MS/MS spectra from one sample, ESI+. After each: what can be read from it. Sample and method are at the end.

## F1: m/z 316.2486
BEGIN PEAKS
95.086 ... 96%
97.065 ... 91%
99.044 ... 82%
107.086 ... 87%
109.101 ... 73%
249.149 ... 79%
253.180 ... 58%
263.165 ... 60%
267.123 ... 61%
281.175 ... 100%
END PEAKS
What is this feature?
Ion formula probably C17H34NO4+. A better scan would help confirm this. Estimated probability 0.82. RT = 7.8 min.
Assigned peaks: m/z 253.180 C15H25O3+ loss of C2H9NO | m/z 109.101 C8H13+ | m/z 107.086 C8H11+ | m/z 99.044 C5H7O2+ | m/z 97.065 C6H9O+ | m/z 95.086 C7H11+

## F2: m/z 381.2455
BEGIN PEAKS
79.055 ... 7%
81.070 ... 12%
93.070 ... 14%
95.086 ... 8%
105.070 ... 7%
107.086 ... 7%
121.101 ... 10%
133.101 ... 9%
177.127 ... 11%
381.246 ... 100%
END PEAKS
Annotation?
Small ions: 133.101 C10H13+, 121.101 C9H13+, 107.086 C8H11+, 105.070 C8H9+, 95.086 C7H11+, 93.070 C7H9+, 81.070 C6H9+, 79.055 C6H7+. Ranked ion formulas (unconfirmed): C22H37O3S+, score 0.36. RT = 8.0 min

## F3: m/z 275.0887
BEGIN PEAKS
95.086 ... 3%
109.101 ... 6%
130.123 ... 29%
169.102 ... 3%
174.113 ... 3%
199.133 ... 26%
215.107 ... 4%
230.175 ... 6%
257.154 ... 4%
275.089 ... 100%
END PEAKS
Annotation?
Composition C13H16NaO5+; not identified further. This ion alone may not settle the call. RT = 8.0 min

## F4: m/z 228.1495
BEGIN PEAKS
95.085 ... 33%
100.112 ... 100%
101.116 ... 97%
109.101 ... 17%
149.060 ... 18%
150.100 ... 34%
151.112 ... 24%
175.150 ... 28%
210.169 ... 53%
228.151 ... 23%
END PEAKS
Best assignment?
Ion formula probably C14H18N3+. A better scan would help confirm this. RT = 8.0 min

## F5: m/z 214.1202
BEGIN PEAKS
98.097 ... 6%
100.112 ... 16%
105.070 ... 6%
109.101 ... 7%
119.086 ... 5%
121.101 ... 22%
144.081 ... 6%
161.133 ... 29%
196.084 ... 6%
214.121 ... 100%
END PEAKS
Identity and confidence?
Ion formula probably C12H17NNaO+. Estimated probability 0.55. RT = 8.0 min.
Assigned peaks: m/z 214.121 C12H17NNaO+ (precursor) | m/z 161.133 C12H17+ loss of NNaO | m/z 144.081 C10H10N+ loss of C2H7NaO | m/z 121.101 C9H13+ loss of C3H4NNaO | m/z 119.086 C9H11+ loss of C3H6NNaO | m/z 109.101 C8H13+ | m/z 105.070 C8H9+ | m/z 100.112 C6H14N+ | m/z 98.097 C6H12N+

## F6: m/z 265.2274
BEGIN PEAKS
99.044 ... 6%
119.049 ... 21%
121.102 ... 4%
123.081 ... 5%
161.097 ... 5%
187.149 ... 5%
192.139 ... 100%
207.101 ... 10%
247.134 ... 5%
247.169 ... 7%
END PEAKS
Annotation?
Ion formula probably C16H29N2O+. This spectrum alone may not be enough to confirm it. Estimated probability 0.73. RT = 8.1 min.
Assigned peaks: m/z 192.139 C12H18NO+ loss of C4H11N | m/z 187.149 C14H19+ loss of C2H10N2O | m/z 123.081 C8H11O+ | m/z 121.102 C9H13+ | m/z 119.049 C8H7O+

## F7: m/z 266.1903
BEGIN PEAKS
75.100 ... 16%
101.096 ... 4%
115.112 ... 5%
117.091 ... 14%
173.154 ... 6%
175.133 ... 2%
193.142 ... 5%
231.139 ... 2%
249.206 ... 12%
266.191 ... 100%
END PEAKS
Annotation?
Small ions: 173.154 C10H21O2+, 117.091 C6H13O2+, 115.112 C7H15O+, 101.096 C6H13O+. RT = 8.1 min

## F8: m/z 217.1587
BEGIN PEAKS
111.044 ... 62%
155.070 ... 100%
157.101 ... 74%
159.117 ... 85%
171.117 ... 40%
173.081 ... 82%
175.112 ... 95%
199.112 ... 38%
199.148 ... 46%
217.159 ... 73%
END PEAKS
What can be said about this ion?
Composition C15H21O+; not identified further. Estimated probability 0.99. RT = 8.1 min.
Assigned peaks: m/z 217.159 C15H21O+ (precursor) | m/z 199.148 C15H19+ loss of H2O | m/z 175.112 C12H15O+ loss of C3H6 | m/z 171.117 C13H15+ loss of C2H6O | m/z 159.117 C12H15+ loss of C3H6O | m/z 157.101 C12H13+ loss of C3H8O

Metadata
Source given for the study: environmental samples
MS platform: Q Exactive
Study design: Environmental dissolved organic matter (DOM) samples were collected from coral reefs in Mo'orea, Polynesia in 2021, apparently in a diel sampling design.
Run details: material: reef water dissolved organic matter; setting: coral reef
Title: Moorea2021 Diel PearlJam Recharge
Repository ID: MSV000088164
